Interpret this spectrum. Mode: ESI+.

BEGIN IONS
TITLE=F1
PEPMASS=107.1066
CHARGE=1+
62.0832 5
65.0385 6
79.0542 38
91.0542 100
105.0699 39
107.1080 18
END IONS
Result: No formula scored well. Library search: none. Retention 553 s.

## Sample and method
Mass spectrometer: Q Exactive HF
Method: reverse phase, positive mode, data dependent acquisition, Q Exactive HF
Run type: pooled QC
Dataset: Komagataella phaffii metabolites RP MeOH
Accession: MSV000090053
